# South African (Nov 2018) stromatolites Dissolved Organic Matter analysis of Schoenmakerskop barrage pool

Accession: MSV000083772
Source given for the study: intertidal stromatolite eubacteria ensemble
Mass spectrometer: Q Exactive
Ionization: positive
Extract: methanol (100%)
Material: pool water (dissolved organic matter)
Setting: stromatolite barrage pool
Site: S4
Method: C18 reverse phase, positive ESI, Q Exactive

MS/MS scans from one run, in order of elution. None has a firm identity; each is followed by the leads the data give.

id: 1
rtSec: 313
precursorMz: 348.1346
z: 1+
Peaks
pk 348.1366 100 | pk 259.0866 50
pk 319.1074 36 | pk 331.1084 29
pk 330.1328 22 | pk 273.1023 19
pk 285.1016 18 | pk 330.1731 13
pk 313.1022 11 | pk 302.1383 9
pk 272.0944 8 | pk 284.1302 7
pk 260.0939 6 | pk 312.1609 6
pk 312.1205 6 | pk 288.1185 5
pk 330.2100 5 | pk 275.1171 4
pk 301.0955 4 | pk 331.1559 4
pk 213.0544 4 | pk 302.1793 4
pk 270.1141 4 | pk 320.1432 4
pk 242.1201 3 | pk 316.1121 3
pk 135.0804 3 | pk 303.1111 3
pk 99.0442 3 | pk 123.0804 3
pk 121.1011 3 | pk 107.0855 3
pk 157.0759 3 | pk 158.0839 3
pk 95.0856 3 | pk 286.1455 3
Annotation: Precursor loses NH3 to 331.1084, C2H5NO2 to 273.1023. Ranked ion formulas (unconfirmed): C20H18N3O3+ (score 0.93, explains 58%). If right, neutral C20H17N3O3, [M+H]+. Assuming C20H18N3O3+: assigned ions: 331.1084 C20H15N2O3+, 319.1074 C19H15N2O3+, 285.1016 C19H13N2O+, 275.1171 C18H15N2O+, 273.1023 C18H13N2O+, 259.0866 C17H11N2O+, 213.0544 C13H9O3+, 157.0759 C10H9N2+, 135.0804 C9H11O+, 123.0804 C8H11O+, 107.0855 C8H11+, 99.0442 C5H7O2+, 95.0856 C7H11+.

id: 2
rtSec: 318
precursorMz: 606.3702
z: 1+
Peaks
pk 87.0441 100 C4H7O2+ | pk 89.0597 36 C4H9O2+
pk 133.0856 21 C6H13O3+ | pk 588.2483 16
pk 273.1459 15 | pk 95.0491 9 C6H7O+
pk 109.0647 9 C7H9O+ | pk 179.0702 8 C10H11O3+
pk 86.0966 8 | pk 177.1124 7 C8H17O4+
pk 79.0544 6 C6H7+ | pk 139.0746 6 C8H11O2+
pk 326.1983 6 | pk 125.0590 6 C7H9O2+
pk 163.0749 6 C10H11O2+ | pk 157.1016 6 C12H13+
pk 199.1129 6 | pk 571.2080 6
pk 535.1984 6 | pk 149.0962 6 C10H13O+
pk 119.0490 6 C8H7O+ | pk 233.0812 5 C13H13O4+
pk 153.0544 5 C8H9O3+ | pk 177.0900 5
pk 99.0442 5 C5H7O2+ | pk 95.0859 5 C7H11+
pk 167.1074 5 C10H15O2+ | pk 137.0605 5 C8H9O2+
pk 269.1512 5 | pk 121.0645 5 C8H9O+
pk 447.3432 5 | pk 574.2066 5
pk 507.1825 5 | pk 553.1771 5
pk 111.0444 5 C6H7O2+ | pk 145.1013 5 C11H13+
Annotation: Ion C26H56NO14+, likely [M+NH4]+ of C26H52O14; structure open. A better scan would help confirm this. (p = 0.91).
Ranked candidates for C26H52O14 [M+NH4]+: CC(=O)OCCOCCOCCOCCOCCOCCOCCOCCOCCOCCOCCOCCO (in silico) 0.21; other 0.79

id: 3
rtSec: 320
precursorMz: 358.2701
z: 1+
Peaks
pk 86.0965 100 C5H12N+ | pk 199.1804 59 C11H23N2O+
pk 227.1754 23 C12H23N2O2+ | pk 245.1860 9 C12H25N2O3+
pk 132.1019 3 | pk 340.1572 2
Annotation: Ion C18H36N3O4+, likely [M+H]+ of C18H35N3O4; structure open. (p = 0.99).
Ranked candidates for C18H35N3O4 [M+H]+: Leu-leu-leu, CC(C)CC(N)C(=O)NC(CC(C)C)C(=O)NC(CC(C)C)C(=O)O 0.15; Ile-Ile-Ile, CCC(C)C(N)C(=O)NC(C(=O)NC(C(=O)O)C(C)CC)C(C)CC 0.04; other 0.81

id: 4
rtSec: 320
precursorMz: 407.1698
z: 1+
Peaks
pk 407.1697 100 C21H27O8+ precursor | pk 389.1612 91
pk 343.1543 66 C20H23O5+ loss of CH2O2 + H2O | pk 371.1484 52 C21H23O6+ loss of 2 H2O
pk 325.1429 44 C20H21O4+ loss of CH6O4 | pk 361.1656 43 C20H25O6+ loss of CH2O2
pk 283.1329 38 C18H19O3+ | pk 297.1488 35 C19H21O3+
pk 301.1435 35 C18H21O4+ | pk 255.1372 34 C17H19O2+
pk 315.1595 29 C19H23O4+ loss of C2H4O4 | pk 109.0648 29 C7H9O+
pk 173.0960 29 C12H13O+ | pk 123.0806 29 C8H11O+
pk 329.1387 28 C19H21O5+ loss of C2H6O3 | pk 390.1558 27
pk 107.0854 27 C8H11+ | pk 203.1065 26 C13H15O2+
pk 273.1488 25 C17H21O3+ | pk 269.1184 25
pk 187.1117 25 C13H15O+ | pk 189.0909 25 C12H13O2+
pk 241.1219 25 C16H17O2+ | pk 145.1008 25 C11H13+
pk 135.0805 25 C9H11O+ | pk 239.1425 24 C17H19O+
pk 269.1522 24 | pk 389.1212 24
pk 229.1223 24 C15H17O2+ | pk 371.1924 24
pk 353.1364 24 | pk 161.0958 23 C11H13O+
pk 147.0803 23 C10H11O+ | pk 213.1274 23 C15H17O+
pk 199.1117 23 C14H15O+ | pk 183.1171 23 C14H15+
Annotation: Ion C21H27O8+, likely [M+H]+ of C21H26O8; structure open. (p = 0.82)

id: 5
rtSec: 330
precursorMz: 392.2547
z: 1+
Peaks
pk 86.0965 100 C5H12N+ | pk 120.0808 99 C8H10N+
pk 233.1650 57 C14H21N2O+ | pk 279.1703 24 C15H23N2O3+
pk 261.1600 21 C15H21N2O2+ | pk 357.1327 9
pk 375.1435 9 | pk 199.1803 7 C11H23N2O+
pk 374.1637 6 | pk 329.1379 5
pk 311.1274 4 | pk 149.0234 4
pk 357.1700 3 | pk 227.1757 3
pk 356.1524 3 | pk 328.1574 3
pk 346.1672 3 | pk 283.1323 3
pk 375.1900 2 | pk 132.1019 2
pk 374.1174 2 | pk 339.1220 2
Annotation: [M+H]+ of C21H33N3O4; a weak lead is Phe-Leu-Ile, CCC(C)C(NC(=O)C(CC(C)C)NC(=O)C(N)Cc1ccccc1)C(=O)O or something close to it. Class: Polypeptides. (p = 0.52)

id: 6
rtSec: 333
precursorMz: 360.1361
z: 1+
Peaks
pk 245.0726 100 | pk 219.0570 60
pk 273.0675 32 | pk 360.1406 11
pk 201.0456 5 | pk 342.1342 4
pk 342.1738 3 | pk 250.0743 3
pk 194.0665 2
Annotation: Ranked ion formulas (unconfirmed): C19H23NO4P+ (score 0.63, explains 65%); C18H19FN3O4+ (score 0.16, explains 77%); C20H23ClNO3+ (score 0.09, explains 65%). If right, neutral C19H22NO4P, [M+H]+.

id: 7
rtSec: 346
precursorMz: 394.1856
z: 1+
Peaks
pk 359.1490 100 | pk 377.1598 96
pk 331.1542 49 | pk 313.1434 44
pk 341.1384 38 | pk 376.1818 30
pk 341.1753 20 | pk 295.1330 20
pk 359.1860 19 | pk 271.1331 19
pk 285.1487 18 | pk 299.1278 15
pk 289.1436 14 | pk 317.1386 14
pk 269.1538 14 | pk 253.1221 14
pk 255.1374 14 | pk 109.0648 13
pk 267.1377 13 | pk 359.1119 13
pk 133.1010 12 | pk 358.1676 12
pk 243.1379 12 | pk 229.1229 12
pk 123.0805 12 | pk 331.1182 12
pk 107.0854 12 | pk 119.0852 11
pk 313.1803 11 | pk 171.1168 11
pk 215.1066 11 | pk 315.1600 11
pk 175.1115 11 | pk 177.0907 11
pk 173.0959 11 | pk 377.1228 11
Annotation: Precursor loses NH3 to 377.1598, H2O + NH3 to 359.1490. Ranked ion formulas (unconfirmed): C20H28NO7+ (score 0.84, explains 82%). If right, neutral C20H24O7, [M+NH4]+. Assuming C20H28NO7+: assigned ions: 377.1598 C20H25O7+, 359.1490 C20H23O6+, 341.1384 C20H21O5+, 331.1542 C19H23O5+, 331.1182 C18H19O6+, 317.1386 C18H21O5+, 315.1600 C19H23O4+, 313.1434 C19H21O4+, 299.1278 C18H19O4+, 295.1330 C19H19O3+, 289.1436 C17H21O4+, 285.1487 C18H21O3+, 271.1331 C17H19O3+, 269.1538 C18H21O2+, 267.1377 C18H19O2+, 255.1374 C17H19O2+, 253.1221 C17H17O2+, 243.1379 C16H19O2+, 229.1229 C15H17O2+, 215.1066 C14H15O2+, 177.0907 C11H13O2+, 175.1115 C12H15O+, 173.0959 C12H13O+, 171.1168 C13H15+, 133.1010 C10H13+, 123.0805 C8H11O+, 119.0852 C9H11+, 109.0648 C7H9O+, 107.0854 C8H11+.

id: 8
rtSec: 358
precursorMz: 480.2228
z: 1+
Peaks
pk 445.1890 100 | pk 463.2028 56
pk 399.1820 50 | pk 427.1742 49 C24H27O7+ loss of 2 H2O + NH3
pk 480.2255 45 C24H34NO9+ precursor | pk 417.1971 41
pk 331.1383 35 C15H23O8+ | pk 317.1234 32 C14H21O8+
pk 111.0440 31 C6H7O2+ | pk 381.1699 31 C23H25O5+ loss of CH9NO4
pk 203.0909 29 C9H15O5+ | pk 353.1748 26 C22H25O4+
pk 177.0909 24 C11H13O2+ | pk 135.0802 23 C9H11O+
pk 189.0912 23 C12H13O2+ | pk 385.1653 22 C22H25O6+ loss of C2H9NO3
pk 339.1594 22 C21H23O4+ | pk 399.1407 21
pk 417.1518 21 | pk 463.1517 21
pk 119.0855 21 C9H11+ | pk 371.1463 20
pk 123.0806 20 C8H11O+ | pk 371.1909 19
pk 149.0963 19 C10H13O+ | pk 129.0546 19 C6H9O3+
pk 151.0754 18 C9H11O2+ | pk 83.0494 18 C5H7O+
pk 121.1013 18 | pk 409.1593 18
pk 175.1117 18 C12H15O+ | pk 173.0955 17 C12H13O+
pk 283.1328 17 C18H19O3+ | pk 109.0647 17 C7H9O+
pk 191.1061 17 C12H15O2+ | pk 211.1131 17
Annotation: Ion C24H34NO9+, likely [M+NH4]+ of C24H30O9; structure open. A better scan would help confirm this. (p = 0.88)

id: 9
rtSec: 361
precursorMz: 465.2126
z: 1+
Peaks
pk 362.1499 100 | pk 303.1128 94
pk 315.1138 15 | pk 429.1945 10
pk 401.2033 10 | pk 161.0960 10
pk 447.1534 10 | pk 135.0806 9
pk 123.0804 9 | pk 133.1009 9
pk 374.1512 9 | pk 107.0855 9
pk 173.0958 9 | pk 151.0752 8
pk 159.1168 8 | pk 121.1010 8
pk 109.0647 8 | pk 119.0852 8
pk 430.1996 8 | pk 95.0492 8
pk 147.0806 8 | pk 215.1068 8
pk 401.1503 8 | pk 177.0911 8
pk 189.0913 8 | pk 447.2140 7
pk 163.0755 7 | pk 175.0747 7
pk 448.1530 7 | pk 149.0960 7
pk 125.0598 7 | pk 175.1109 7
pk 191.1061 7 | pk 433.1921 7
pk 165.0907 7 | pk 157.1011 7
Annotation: Ion formula probably C24H33O9+. Another ion of the same compound would help confirm this.

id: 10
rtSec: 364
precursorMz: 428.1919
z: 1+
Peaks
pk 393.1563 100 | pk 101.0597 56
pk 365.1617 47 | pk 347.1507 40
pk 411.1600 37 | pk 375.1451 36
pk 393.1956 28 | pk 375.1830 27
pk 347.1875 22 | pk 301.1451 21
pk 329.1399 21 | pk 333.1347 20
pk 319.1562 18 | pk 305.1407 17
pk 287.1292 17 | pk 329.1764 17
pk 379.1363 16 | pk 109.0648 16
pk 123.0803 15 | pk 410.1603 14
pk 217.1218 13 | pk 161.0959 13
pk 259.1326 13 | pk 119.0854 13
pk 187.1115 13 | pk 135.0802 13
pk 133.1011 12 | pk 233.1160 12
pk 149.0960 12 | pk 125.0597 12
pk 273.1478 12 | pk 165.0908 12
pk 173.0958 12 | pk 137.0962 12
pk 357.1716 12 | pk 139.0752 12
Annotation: Composition C20H30NO9+; not identified further. A better scan would help confirm this.

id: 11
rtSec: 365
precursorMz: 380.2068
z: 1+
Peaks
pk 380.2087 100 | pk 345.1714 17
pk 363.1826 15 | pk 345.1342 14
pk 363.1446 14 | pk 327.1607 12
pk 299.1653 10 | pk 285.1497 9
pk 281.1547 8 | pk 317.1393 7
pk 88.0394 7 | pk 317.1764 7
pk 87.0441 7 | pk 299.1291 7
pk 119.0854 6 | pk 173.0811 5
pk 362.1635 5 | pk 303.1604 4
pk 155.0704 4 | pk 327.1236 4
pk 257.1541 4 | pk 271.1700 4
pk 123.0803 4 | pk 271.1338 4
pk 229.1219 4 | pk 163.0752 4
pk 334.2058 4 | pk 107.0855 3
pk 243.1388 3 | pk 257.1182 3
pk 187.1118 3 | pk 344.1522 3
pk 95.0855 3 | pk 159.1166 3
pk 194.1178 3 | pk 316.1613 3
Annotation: Composition C20H30NO6+; not identified further.

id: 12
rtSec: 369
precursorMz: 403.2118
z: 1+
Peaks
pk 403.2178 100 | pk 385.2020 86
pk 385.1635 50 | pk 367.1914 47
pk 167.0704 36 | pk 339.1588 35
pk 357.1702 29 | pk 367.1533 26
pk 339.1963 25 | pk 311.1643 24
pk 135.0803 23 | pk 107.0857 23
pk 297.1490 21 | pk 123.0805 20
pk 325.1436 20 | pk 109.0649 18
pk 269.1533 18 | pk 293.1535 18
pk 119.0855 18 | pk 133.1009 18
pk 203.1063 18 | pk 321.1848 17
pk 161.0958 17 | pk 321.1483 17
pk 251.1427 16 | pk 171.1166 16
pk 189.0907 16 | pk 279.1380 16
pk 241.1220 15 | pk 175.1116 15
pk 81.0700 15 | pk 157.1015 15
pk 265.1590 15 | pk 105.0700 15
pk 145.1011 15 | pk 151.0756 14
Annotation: Precursor loses H2O to 385.2020, 2 H2O to 367.1914, C2H6O to 357.1702, CH2O2 + H2O to 339.1963. Small ions: 171.1166 C13H15+, 167.0704 C9H11O3+, 161.0958 C11H13O+, 157.1015 C12H13+, 151.0756 C9H11O2+, 145.1011 C11H13+, 135.0803 C9H11O+, 133.1009 C10H13+, 123.0805 C8H11O+, 119.0855 C9H11+, 109.0649 C7H9O+, 107.0857 C8H11+, 105.0700 C8H9+, 81.0700 C6H9+.

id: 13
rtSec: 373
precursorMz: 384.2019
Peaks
pk 117.0910 100 C6H13O2+ | pk 175.1328 36 C9H19O3+
pk 367.2690 24 | pk 349.1645 15 C19H25O6+ loss of H2O + NH3
pk 367.1757 10 C19H27O7+ loss of NH3 | pk 233.1746 9 C12H25O4+
pk 115.0753 6 C6H11O2+ | pk 303.1591 5 C18H23O4+ loss of CH7NO3
pk 251.1852 4 | pk 321.1695 4 C18H25O5+ loss of CH5NO2
pk 331.1536 4 C19H23O5+ loss of 2 H2O + NH3 | pk 99.0804 4 C6H11O+
pk 101.0961 3 | pk 193.1434 3
pk 233.1174 2 | pk 135.0803 2
pk 285.1486 2 | pk 289.1436 2
pk 99.0441 2 | pk 309.2271 2
Annotation: Ion C19H30NO7+, likely [M+NH4]+ of C19H26O7; structure open. (p = 0.90)

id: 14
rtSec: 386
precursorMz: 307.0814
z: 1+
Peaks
pk 307.0811 100 C15H15O7+ precursor | pk 181.0495 23 C9H9O4+
pk 205.0495 11 C11H9O4+ | pk 289.1433 10
pk 229.0498 9 C13H9O4+ loss of C2H6O3 | pk 257.0447 7 C14H9O5+ loss of CH6O2
pk 165.1274 6 | pk 187.0389 6 C11H7O3+
pk 289.1799 6 | pk 223.0605 6 C11H11O5+ loss of C4H4O2
pk 261.1479 5 | pk 109.0648 5 C7H9O+
pk 149.0960 5 | pk 243.1383 5
pk 271.1328 5 | pk 123.0804 5 C8H11O+
pk 99.0441 5 C5H7O2+ | pk 201.1271 5
pk 247.1326 5 | pk 151.0754 5 C9H11O2+
pk 159.1170 5 | pk 211.0389 4 C13H7O3+ loss of C2H8O4
pk 95.0492 4 C6H7O+ | pk 95.0855 4 C7H11+
pk 173.0963 4 C12H13O+ | pk 187.1116 4
pk 135.0804 4 C9H11O+ | pk 119.0857 4 C9H11+
pk 145.1008 4 C11H13+ | pk 107.0856 4 C8H11+
pk 271.1689 4 | pk 161.0964 4 C11H13O+
pk 137.0960 4 | pk 133.1013 4
pk 121.1013 4 | pk 289.1073 4
Annotation: Ion C15H15O7+, likely [M+H]+ of C15H14O7; structure open. (p = 0.73)

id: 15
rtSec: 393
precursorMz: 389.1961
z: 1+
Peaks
pk 389.1973 100 C22H29O6+ precursor | pk 371.1496 46
pk 371.1866 45 | pk 343.1913 30 C21H27O4+ loss of CH2O2
pk 343.1538 29 C20H23O5+ loss of C2H6O | pk 325.1805 29 C21H25O3+ loss of CH2O2 + H2O
pk 325.1433 28 C20H21O4+ loss of C2H8O2 | pk 353.1763 23
pk 283.1331 22 C18H19O3+ | pk 311.1292 20
pk 353.1385 20 | pk 297.1489 20 C19H21O3+ loss of C3H8O3
pk 123.0804 17 C8H11O+ | pk 135.0804 17 C9H11O+
pk 241.1219 17 C16H17O2+ | pk 283.1692 16 C19H23O2+
pk 119.0853 16 C9H11+ | pk 147.0804 16 C10H11O+
pk 297.1851 15 C20H25O2+ loss of C2H4O4 | pk 109.0645 15 C7H9O+
pk 107.0855 15 C8H11+ | pk 203.1060 14 C13H15O2+
pk 145.1013 14 C11H13+ | pk 199.1114 14 C14H15O+
pk 255.1374 14 C17H19O2+ | pk 265.1239 14
pk 279.1380 14 C19H19O2+ | pk 121.1012 14
pk 157.1013 13 C12H13+ | pk 329.1716 13
pk 307.1330 13 C20H19O3+ loss of C2H10O3 | pk 269.1534 13 C18H21O2+
pk 311.1657 13 | pk 269.1177 13 C17H17O3+
pk 81.0700 13 C6H9+ | pk 133.1011 13 C10H13+
Annotation: Ion C22H29O6+, likely [M+H]+ of C22H28O6; structure open. (p = 0.80).
Ranked candidates for C22H28O6 [M+H]+: Quassin, COC1=CC(C)C2CC3OC(=O)CC4C(C)=C(OC)C(=O)C(C2(C)C1=O)C34C 0.14; COC1=CC(C)C2CC3OC(=O)C=C4C(C)C5OCOC5C(C43C)C2(C)C1=O 0.06; other 0.80

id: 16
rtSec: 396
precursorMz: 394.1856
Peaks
pk 377.1582 100 | pk 359.1484 76 C20H23O6+ loss of H2O + NH3
pk 331.1541 57 C19H23O5+ loss of CH5NO2 | pk 359.1862 40
pk 313.1433 39 C19H21O4+ loss of CH7NO3 | pk 285.1486 35 C18H21O3+
pk 394.1873 26 C20H28NO7+ precursor | pk 341.1380 26 C20H21O5+ loss of 2 H2O + NH3
pk 257.1539 21 C17H21O2+ | pk 341.1754 21
pk 377.1974 20 | pk 313.1799 18
pk 269.1536 17 C18H21O2+ | pk 295.1326 17 C19H19O3+ loss of CH9NO4
pk 267.1379 15 C18H19O2+ | pk 315.1604 15
pk 299.1280 15 C18H19O4+ loss of C2H9NO3 | pk 376.1781 13
pk 271.1331 13 C17H19O3+ | pk 331.1910 12
pk 243.1384 12 C16H19O2+ | pk 303.1589 12 C18H23O4+ loss of C2H5NO3
pk 317.1385 12 C18H21O5+ loss of C2H7NO2 | pk 95.0856 11 C7H11+
pk 295.1693 11 | pk 161.0962 11 C11H13O+
pk 287.1642 10 C18H23O3+ | pk 239.1426 10 C17H19O+
pk 149.0957 10 C10H13O+ | pk 107.0856 10 C8H11+
pk 253.1222 10 C17H17O2+ | pk 109.0648 10 C7H9O+
pk 203.1067 10 C13H15O2+ | pk 133.1013 10 C10H13+
pk 121.1011 10 | pk 229.1220 9 C15H17O2+
Annotation: Ion C20H28NO7+, likely [M+NH4]+ of C20H24O7; structure open. (p = 0.96)
